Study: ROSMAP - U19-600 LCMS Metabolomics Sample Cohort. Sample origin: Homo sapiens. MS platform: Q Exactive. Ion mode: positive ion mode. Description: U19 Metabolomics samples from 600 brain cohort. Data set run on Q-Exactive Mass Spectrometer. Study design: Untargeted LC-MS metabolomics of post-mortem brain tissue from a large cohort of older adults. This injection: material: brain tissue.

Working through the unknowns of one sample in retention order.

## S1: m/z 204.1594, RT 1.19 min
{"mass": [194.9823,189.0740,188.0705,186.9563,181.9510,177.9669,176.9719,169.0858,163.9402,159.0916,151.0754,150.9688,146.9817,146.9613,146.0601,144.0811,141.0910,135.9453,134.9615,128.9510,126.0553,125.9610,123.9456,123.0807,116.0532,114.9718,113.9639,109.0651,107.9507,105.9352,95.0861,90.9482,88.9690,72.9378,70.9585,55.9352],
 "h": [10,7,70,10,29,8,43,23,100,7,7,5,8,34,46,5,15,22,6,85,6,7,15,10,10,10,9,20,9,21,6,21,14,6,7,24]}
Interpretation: Best ion formula, uncertain: C10H22NO3+. This scan alone may not settle the call. Some main peaks are unassigned, so the spectrum may be mixed.

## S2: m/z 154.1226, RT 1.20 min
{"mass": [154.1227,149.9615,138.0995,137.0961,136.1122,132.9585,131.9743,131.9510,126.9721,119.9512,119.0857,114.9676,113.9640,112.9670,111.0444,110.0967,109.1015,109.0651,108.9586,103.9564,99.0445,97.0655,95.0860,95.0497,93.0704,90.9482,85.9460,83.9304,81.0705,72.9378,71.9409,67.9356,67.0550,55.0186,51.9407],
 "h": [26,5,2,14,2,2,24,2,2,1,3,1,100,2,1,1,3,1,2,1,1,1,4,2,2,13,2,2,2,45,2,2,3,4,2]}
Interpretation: Reads as inorganic or metal-containing ion. (p = 0.80)

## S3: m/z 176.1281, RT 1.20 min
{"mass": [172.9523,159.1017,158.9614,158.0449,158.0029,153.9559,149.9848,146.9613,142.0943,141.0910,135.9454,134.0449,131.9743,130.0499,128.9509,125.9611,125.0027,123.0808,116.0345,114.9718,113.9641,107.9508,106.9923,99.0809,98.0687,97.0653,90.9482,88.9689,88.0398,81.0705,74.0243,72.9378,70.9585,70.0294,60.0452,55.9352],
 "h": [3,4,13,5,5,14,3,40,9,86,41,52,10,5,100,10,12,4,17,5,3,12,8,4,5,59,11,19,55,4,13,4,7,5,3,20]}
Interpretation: Composition C8H18NO3+; not identified further. Some main peaks are unassigned, so the spectrum may be mixed.
